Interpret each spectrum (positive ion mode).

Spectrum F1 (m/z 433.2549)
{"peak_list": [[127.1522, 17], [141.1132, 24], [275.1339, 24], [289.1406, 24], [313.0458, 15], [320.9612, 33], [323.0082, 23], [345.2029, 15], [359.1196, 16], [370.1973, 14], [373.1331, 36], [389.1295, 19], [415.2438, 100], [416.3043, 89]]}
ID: Mass differences fit H2O to 415.2438. Fragments with one fitting formula: 141.1132 C6H13N4+. Eluted at 0.8 min.

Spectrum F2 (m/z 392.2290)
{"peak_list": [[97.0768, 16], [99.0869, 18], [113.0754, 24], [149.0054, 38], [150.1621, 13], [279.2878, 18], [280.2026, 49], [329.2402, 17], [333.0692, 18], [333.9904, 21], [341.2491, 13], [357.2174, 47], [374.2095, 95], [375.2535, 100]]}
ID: Fragments with one fitting formula: 97.0768 C5H9N2+. Eluted at 1.0 min.

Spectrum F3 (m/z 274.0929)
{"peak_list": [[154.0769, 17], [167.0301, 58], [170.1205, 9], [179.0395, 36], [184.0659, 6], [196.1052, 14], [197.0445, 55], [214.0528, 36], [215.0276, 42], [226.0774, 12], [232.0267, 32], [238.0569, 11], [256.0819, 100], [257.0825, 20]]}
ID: The ion is C11H16NO7+. A better scan would help confirm this. Much of the strong signal is not assigned to this ion. Eluted at 2.3 min.

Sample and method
Organism: Homo sapiens
Instrument: LTQ Velos ETD
Run details: material: cerebrospinal fluid; method: LC-MS/MS lipidomics, positive mode; clinical group: reference population, no known metabolic disease
Project: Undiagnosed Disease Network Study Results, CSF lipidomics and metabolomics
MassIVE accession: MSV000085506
